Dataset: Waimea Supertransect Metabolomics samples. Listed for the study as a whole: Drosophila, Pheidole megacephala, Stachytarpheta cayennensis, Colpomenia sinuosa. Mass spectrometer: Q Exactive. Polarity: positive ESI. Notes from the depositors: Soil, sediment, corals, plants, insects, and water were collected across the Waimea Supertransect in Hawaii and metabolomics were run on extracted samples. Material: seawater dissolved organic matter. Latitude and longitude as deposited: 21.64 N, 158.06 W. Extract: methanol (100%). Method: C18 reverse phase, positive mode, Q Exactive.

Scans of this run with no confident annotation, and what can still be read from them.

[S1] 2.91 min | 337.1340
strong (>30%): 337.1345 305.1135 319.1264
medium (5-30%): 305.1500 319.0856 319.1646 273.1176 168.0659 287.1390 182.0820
Formula: undetermined. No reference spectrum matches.

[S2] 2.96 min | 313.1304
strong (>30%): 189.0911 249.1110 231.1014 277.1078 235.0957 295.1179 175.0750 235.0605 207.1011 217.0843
Reads as calcium adduct ion (CaC12H26O5Na+). Estimated probability 0.56.

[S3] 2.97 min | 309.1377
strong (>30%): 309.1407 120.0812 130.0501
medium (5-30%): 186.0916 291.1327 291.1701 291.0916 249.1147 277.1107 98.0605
Low-mass fragments fit 120.0812 C8H10N+, 98.0605 C5H8NO+. Formula: undetermined. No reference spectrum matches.

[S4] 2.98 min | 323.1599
strong (>30%): 323.1616 [precursor]
medium (5-30%): 173.0814 [C8H13O4+] 168.0657 [C8H10NO3+] 98.0606 [C5H8NO+] 158.0817 [C7H12NO3+] 113.0601 [C6H9O2+] 291.1340 [C15H19N2O4+ loss of CH4O] 200.0916 [C9H14NO4+] 213.1044 305.1118
Likely formula C16H22N2O5 ([M+H]+, ion C16H23N2O5+). Likely class: Carboxylic acids and derivatives. A better scan would help confirm this. Estimated probability 0.81.

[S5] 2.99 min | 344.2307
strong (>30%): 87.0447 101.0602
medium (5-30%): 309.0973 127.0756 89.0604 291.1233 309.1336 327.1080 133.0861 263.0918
Low-mass fragments fit 101.0602 C5H9O2+, 89.0604 C4H9O2+, 87.0447 C4H7O2+. Formula: undetermined. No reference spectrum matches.

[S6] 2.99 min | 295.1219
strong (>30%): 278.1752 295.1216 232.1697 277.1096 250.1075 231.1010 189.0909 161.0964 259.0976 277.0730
Likely metal adduct ion. Estimated probability 0.61.

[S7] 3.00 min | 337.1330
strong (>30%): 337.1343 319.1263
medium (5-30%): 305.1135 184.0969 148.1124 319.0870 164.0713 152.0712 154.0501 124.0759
Reads as calcium adduct ion (CaC11H27N3O4S+). Estimated probability 0.64.

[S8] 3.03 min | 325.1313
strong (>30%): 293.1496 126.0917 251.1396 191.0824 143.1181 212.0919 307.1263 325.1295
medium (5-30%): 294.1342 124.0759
Likely metal adduct ion. Estimated probability 0.57.

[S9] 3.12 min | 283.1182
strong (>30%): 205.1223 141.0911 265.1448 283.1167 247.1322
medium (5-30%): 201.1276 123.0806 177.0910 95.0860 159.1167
Reads as calcium adduct ion (CaC11H24O4Na+). Estimated probability 0.55.

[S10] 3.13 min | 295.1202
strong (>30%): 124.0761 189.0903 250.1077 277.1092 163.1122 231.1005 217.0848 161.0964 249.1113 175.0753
Low-mass fragments fit 124.0761 C7H10NO+. Formula: undetermined. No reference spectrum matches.

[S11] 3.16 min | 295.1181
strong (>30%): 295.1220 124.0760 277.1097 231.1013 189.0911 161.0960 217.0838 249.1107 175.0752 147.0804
Precursor loses H2O to 277.1097. Ranked ion formulas (unconfirmed): C16H15N4O2+ 0.57. Top candidate: [M+H]+ of C16H14N4O2. Under C16H15N4O2+: peaks explained: 277.1097 C16H13N4O+, 189.0911 C12H13O2+, 175.0752 C11H11O2+, 147.0804 C10H11O+, 124.0760 C7H10NO+. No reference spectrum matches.

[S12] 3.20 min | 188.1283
strong (>30%): 170.1177 [C9H16NO2+ loss of H2O] 125.0964 [C8H13O+ loss of CH5NO2] 107.0860 [C8H11+ loss of CH7NO3]
medium (5-30%): 97.1017 [C7H13+ loss of C2H5NO3] 161.0712 135.0806 [C9H11O+ loss of 2 H2O + NH3] 153.0912 [C9H13O2+ loss of H2O + NH3] 142.1230 [C8H16NO+ loss of CH2O2] 152.1072 [C9H14NO+ loss of 2 H2O] 124.1124 [C8H14N+ loss of CH2O2 + H2O]
[M+H]+ of C9H17NO3; best candidate, uncertain: 9-amino-9-oxononanoic acid, NC(=O)CCCCCCCC(=O)O. Estimated probability 0.53.
Chance of each structure for C9H17NO3 [M+H]+: 9-amino-9-oxononanoic acid, NC(=O)CCCCCCCC(=O)O: 53% | 8-amino-7-oxononanoic acid, CC(N)C(=O)CCCCCC(=O)O: 7% | 8-amino-2-methyl-8-oxooctanoic acid, CC(CCCCCC(N)=O)C(=O)O: 5% | none of these: 35%

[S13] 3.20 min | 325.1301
strong (>30%): 325.1267 [precursor] 103.0395 [C4H7O3+] 261.1128 [C15H17O4+ loss of CH2O2 + H2O] 247.0958 307.1202 [C16H19O6+ loss of H2O] 247.0602 [C13H11O5+ loss of C3H10O2] 201.0913 [C13H13O2+] 243.1023 [C15H15O3+ loss of CH6O4] 173.0963 [C12H13O+] 289.1077 [C16H17O5+ loss of 2 H2O]
Tentative composition C16H21O7+. A better scan would help confirm this. Estimated probability 0.77.

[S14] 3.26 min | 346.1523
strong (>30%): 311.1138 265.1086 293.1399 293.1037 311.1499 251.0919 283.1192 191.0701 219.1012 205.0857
Formula: undetermined. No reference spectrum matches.

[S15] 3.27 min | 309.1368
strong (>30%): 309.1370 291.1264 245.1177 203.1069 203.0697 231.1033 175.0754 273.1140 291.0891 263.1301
Reads as calcium adduct ion (CaC13H26O4Na+). Estimated probability 0.61.

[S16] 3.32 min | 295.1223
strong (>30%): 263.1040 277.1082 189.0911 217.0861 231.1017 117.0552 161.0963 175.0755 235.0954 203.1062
Low-mass fragments fit 117.0552 C5H9O3+. Formula: undetermined. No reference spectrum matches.

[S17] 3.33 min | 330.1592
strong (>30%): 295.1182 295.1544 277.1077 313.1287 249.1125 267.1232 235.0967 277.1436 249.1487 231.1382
Formula: undetermined. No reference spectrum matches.

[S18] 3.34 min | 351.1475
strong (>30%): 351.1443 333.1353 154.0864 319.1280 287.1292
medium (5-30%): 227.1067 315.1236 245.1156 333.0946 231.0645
Reads as calcium adduct ion (CaC15H25N3O4+). Estimated probability 0.53.

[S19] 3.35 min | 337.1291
strong (>30%): 337.1293 [precursor] 319.1219 273.1132 [C16H17O4+ loss of CH2O2 + H2O] 231.1003 259.0987 [C15H15O4+ loss of C2H6O3] 245.1150 291.1260
medium (5-30%): 227.1066 [C15H15O2+] 185.0962 [C13H13O+] 189.0910 [C12H13O2+]
Ion formula C17H21O7+; adduct and structure open. Estimated probability 0.99.

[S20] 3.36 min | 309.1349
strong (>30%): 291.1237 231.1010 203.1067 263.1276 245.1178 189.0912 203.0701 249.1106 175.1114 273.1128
Formula: undetermined. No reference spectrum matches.

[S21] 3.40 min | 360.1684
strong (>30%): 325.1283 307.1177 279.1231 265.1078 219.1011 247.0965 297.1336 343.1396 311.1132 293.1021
Formula: undetermined. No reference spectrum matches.

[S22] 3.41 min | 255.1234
strong (>30%): 177.0911 [C11H13O2+ loss of C2H6O3] 209.1172 [C12H17O3+ loss of CH2O2] 237.1116 149.0964 [C10H13O+] 191.1070 [C12H15O2+ loss of CH2O2 + H2O] 135.0806 [C9H11O+] 195.1004 255.1236 [precursor] 195.0665 [C10H11O4+ loss of C3H8O] 219.1020 [C13H15O3+ loss of 2 H2O]
Likely formula C13H18O5 ([M+H]+, ion C13H19O5+). Estimated probability 0.81.

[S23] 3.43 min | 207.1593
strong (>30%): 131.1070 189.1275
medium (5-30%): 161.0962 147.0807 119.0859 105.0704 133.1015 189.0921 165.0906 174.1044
Likely formula C10H22O4 ([M+H]+, ion C10H23O4+).

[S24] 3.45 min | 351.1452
strong (>30%): 351.1446 [precursor] 333.1358 [C18H21O6+ loss of H2O] 287.1289 [C17H19O4+ loss of CH2O2 + H2O] 227.1066 [C15H15O2+]
medium (5-30%): 305.1397 [C17H21O5+ loss of CH2O2] 245.1169 273.1136 [C16H17O4+ loss of C2H6O3] 315.1239 [C18H19O5+ loss of 2 H2O] 319.1260 273.0767 [C15H13O5+ loss of C3H10O2]
Likely formula C18H22O7 ([M+H]+, ion C18H23O7+). A better scan would help confirm this. Estimated probability 0.89.

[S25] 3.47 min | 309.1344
strong (>30%): 309.1349 [precursor] 291.1236 [C16H19O5+ loss of H2O] 231.1011 203.1069 [C13H15O2+] 249.1115 263.1280 [C15H19O4+ loss of CH2O2] 245.1172 [C15H17O3+ loss of CH2O2 + H2O] 189.0909 [C12H13O2+] 175.0753 [C11H11O2+] 217.0854
Likely formula C16H20O6 ([M+H]+, ion C16H21O6+). Estimated probability 0.78.

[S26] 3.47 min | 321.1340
strong (>30%): 321.1353 [precursor] 303.1255 215.1067 [C14H15O2+]
medium (5-30%): 257.1168 275.1299 [C16H19O4+ loss of CH2O2] 243.1010 201.0909 [C13H13O2+] 303.1607 229.1214 303.0895
Likely formula C17H20O6 ([M+H]+, ion C17H21O6+). A better scan would help confirm this. Estimated probability 0.73.

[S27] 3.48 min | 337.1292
strong (>30%): 337.1283 [precursor] 319.1208 231.1014 [C14H15O3+] 259.0963 [C15H15O4+ loss of C2H6O3] 301.1442 305.1093 319.1559 217.0861 [C13H13O3+]
medium (5-30%): 273.1132 [C16H17O4+ loss of CH2O2 + H2O] 245.1158
Likely formula C17H20O7 ([M+H]+, ion C17H21O7+). Estimated probability 0.70.

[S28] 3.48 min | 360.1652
strong (>30%): 209.1732 325.1287 [C16H21O7+ loss of H2O + NH3] 208.1697 [C13H22NO+] 279.1233 [C15H19O5+ loss of CH7NO3] 265.1075 [C14H17O5+ loss of C2H9NO3] 307.1181 [C16H19O6+ loss of 2 H2O + NH3] 247.0966 [C14H15O4+] 219.1017 [C13H15O3+] 293.1027 [C15H17O6+ loss of CH9NO2]
medium (5-30%): 237.1125 [C13H17O4+]
Ion formula C16H26NO8+; adduct and structure open. Estimated probability 0.98.

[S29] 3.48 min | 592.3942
strong (>30%): 89.0603 [C4H9O2+] 133.0862 [C6H13O3+] 117.0550 [C5H9O3+]
medium (5-30%): 177.1123 [C8H17O4+] 87.0447 [C4H7O2+] 103.0759 [C5H11O2+]
weak (<5%): 147.1019 [C7H15O3+] 131.0704 [C6H11O3+] 175.0969 161.0810
[M+NH4]+ of C26H54O13; a weak lead is OCCOCCOCCOCCOCCOCCCCOCCOCCOCCOCCOCCOCCO or something close to it. Likely class: Organooxygen compounds. Estimated probability 0.51.

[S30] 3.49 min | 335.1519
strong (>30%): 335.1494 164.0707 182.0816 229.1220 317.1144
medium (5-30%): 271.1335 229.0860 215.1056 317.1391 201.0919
Formula: undetermined. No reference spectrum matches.

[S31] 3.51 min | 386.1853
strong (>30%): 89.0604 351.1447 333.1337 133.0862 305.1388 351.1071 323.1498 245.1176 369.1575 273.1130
Low-mass fragments fit 89.0604 C4H9O2+. Formula: undetermined. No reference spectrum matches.

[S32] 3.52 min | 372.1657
strong (>30%): 117.0549 [C5H9O3+] 337.1294 [C17H21O7+ loss of H2O + NH3] 101.0602 [C5H9O2+] 87.0446 [C4H7O2+]
medium (5-30%): 355.1402 [C17H23O8+ loss of NH3] 319.1187 [C17H19O6+ loss of 2 H2O + NH3] 309.1347 [C16H21O6+ loss of CH5NO2] 277.1086 [C15H17O5+ loss of C2H9NO3] 291.1243 [C16H19O5+ loss of CH7NO3] 337.1666
Tentative composition C17H26NO8+. Estimated probability 0.84.

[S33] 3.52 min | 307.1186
strong (>30%): 307.1188 [precursor] 289.1090 [C16H17O5+ loss of H2O] 247.0958 229.0850 201.0913 [C13H13O2+] 261.1125 [C15H17O4+ loss of CH2O2] 173.0965 [C12H13O+] 247.0592 289.1451 159.0804 [C11H11O+]
Tentative composition C16H19O6+. Estimated probability 0.68.

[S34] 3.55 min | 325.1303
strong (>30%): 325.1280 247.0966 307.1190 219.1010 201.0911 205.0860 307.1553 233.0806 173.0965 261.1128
Likely metal adduct ion. Estimated probability 0.54.
